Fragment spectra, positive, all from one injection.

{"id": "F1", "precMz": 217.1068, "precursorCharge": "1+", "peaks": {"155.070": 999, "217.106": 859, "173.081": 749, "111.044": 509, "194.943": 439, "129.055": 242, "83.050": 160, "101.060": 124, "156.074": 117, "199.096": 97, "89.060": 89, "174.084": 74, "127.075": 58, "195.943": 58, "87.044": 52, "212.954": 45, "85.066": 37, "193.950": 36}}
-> Best ion formula, uncertain: C10H17O5+. RT 97 s.
Peak formulas, by exact mass: 83.050: C5H7O+; 87.044: C4H7O2+; 89.060: C4H9O2+; 101.060: C5H9O2+; 111.044: C6H7O2+; 127.075: C7H11O2+ (loss of C3H6O3); 129.055: C6H9O3+ (loss of C4H8O2); 155.070: C8H11O3+ (loss of C2H6O2); 173.081: C8H13O4+ (loss of C2H4O); 199.096: C10H15O4+ (loss of H2O); 217.106: precursor

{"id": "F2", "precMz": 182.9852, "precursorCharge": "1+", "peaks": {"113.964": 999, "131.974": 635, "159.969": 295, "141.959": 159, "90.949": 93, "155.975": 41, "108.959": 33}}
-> Likely inorganic or metal-containing ion. RT 93 s.

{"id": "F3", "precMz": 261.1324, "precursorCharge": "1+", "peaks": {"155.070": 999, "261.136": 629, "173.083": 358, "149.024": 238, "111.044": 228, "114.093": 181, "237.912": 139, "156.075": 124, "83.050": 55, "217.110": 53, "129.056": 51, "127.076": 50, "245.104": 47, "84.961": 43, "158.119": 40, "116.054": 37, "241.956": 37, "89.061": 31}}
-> Likely magnesium adduct ion: MgC12H19N3O2+. RT 97 s.

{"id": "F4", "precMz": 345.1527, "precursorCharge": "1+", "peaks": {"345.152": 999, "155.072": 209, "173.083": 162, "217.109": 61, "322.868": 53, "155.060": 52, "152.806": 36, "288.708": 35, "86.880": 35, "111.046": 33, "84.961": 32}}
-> Best ion formula, uncertain: C14H26NaO8+. This ion alone may not settle the call. RT 99 s.
Peak formulas, by exact mass: 111.046: C6H7O2+; 155.072: C8H11O3+; 173.083: C8H13O4+; 217.109: C10H17O5+; 345.152: precursor

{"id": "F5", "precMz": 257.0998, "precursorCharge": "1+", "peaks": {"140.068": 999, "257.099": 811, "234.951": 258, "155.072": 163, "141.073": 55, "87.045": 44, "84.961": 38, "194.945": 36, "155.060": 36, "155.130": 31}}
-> Ion formula C10H18NaO6+; adduct and structure open. This ion alone may not settle the call. Some main peaks are unassigned, so the spectrum may be mixed. RT 93 s.

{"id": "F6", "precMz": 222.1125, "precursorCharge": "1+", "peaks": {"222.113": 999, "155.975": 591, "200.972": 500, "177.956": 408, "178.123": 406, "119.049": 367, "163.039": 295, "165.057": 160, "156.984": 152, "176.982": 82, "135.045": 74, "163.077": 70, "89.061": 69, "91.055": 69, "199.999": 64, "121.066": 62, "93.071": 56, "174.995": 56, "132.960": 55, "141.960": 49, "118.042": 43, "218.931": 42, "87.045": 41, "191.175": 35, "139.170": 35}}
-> Ion formula C12H16NO3+; adduct and structure open. RT 98 s.

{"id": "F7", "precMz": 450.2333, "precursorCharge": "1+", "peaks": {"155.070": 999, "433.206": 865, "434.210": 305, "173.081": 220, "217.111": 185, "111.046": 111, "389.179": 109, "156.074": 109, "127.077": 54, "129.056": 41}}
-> [M+NH4]+ of C20H32O10, probably 1,4,7,14,17,20-hexaoxacyclohexacosane-8,13,21,26-tetrone, O=C1CCCCC(=O)OCCOCCOC(=O)CCCCC(=O)OCCOCCO1. RT 98 s.
Possible structures for C20H32O10 [M+NH4]+ (probability): 1,4,7,14,17,20-hexaoxacyclohexacosane-8,13,21,26-tetrone, O=C1CCCCC(=O)OCCOCCOC(=O)CCCCC(=O)OCCOCCO1 74%; not listed 26%
Peak formulas, by exact mass: 111.046: C6H7O2+; 127.077: C7H11O2+; 129.056: C6H9O3+; 155.070: C8H11O3+; 173.081: C8H13O4+; 389.179: C18H29O9+ (loss of C2H7NO); 433.206: C20H33O10+ (loss of NH3)

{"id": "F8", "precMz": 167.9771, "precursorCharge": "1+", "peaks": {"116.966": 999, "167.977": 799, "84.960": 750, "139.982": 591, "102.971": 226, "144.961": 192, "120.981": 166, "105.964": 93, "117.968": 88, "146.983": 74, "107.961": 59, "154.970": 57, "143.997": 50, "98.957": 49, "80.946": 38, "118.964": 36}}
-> Likely inorganic or metal-containing ion. RT 100 s.

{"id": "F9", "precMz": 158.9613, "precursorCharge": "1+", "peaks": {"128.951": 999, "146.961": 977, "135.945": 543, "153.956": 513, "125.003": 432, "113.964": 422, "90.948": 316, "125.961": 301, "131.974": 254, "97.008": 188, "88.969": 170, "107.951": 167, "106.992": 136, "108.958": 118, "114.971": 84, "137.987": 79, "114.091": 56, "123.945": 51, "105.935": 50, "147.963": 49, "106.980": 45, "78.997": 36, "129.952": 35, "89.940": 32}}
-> Likely inorganic or metal-containing ion. RT 95 s.

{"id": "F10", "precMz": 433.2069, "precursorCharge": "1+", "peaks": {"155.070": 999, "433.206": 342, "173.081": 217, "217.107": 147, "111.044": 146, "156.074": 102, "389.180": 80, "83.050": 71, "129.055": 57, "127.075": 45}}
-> [M+H]+ of C20H32O10; best candidate, uncertain: 1,4,7,14,17,20-hexaoxacyclohexacosane-8,13,21,26-tetrone, O=C1CCCCC(=O)OCCOCCOC(=O)CCCCC(=O)OCCOCCO1. RT 96 s.
Possible structures for C20H32O10 [M+H]+ (probability): 1,4,7,14,17,20-hexaoxacyclohexacosane-8,13,21,26-tetrone, O=C1CCCCC(=O)OCCOCCOC(=O)CCCCC(=O)OCCOCCO1 67%; not listed 33%
Peak formulas, by exact mass: 83.050: C5H7O+; 111.044: C6H7O2+; 127.075: C7H11O2+; 129.055: C6H9O3+; 155.070: C8H11O3+; 173.081: C8H13O4+; 217.107: C10H17O5+; 389.180: C18H29O9+ (loss of C2H4O); 433.206: precursor

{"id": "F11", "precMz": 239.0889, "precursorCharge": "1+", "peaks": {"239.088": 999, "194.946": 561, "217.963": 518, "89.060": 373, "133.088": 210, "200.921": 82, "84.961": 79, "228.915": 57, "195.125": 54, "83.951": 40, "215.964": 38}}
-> Best ion formula, uncertain: C10H16NaO5+. This ion alone may not settle the call. RT 97 s.

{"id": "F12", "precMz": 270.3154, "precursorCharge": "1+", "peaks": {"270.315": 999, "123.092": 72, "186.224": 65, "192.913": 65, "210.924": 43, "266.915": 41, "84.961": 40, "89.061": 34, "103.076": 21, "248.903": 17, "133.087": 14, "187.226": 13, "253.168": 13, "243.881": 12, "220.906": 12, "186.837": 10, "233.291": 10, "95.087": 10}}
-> Best ion formula, uncertain: C18H40N+. This scan alone may not settle the call. RT 97 s.

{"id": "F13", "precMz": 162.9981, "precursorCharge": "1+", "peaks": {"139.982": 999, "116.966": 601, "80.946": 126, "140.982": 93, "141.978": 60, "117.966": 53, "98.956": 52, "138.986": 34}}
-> Likely inorganic or metal-containing ion. RT 96 s.

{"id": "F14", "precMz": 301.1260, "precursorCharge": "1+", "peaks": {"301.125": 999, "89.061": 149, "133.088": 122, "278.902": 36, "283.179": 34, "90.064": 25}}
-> C13H18N4NaO3+; most likely C13H18N4O3 as [M+Na]+. No structure assigned. This ion alone may not settle the call. RT 94 s.

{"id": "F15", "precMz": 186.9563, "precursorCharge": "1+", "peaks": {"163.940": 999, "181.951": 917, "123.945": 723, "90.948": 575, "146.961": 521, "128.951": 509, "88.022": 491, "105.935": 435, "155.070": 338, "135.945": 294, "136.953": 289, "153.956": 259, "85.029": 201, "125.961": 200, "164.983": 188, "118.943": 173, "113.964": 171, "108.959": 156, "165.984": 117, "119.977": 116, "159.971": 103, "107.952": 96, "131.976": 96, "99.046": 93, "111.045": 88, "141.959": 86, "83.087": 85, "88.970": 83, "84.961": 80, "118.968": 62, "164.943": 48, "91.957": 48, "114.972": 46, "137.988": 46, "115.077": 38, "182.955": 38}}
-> Likely inorganic or metal-containing ion. RT 94 s.

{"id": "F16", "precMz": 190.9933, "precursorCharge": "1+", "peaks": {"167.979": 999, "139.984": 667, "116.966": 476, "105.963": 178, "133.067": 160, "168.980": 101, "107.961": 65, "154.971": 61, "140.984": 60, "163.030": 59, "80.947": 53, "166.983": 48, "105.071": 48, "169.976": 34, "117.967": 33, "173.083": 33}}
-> Likely inorganic or metal-containing ion. RT 99 s.

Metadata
Source: Homo sapiens
Mass spectrometer: Q Exactive
Study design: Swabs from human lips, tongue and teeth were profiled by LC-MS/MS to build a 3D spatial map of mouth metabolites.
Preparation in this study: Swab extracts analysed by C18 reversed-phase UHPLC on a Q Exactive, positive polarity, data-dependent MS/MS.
Method: C18 RP-UHPLC, Q Exactive, positive mode
Material: mouth swab
Title: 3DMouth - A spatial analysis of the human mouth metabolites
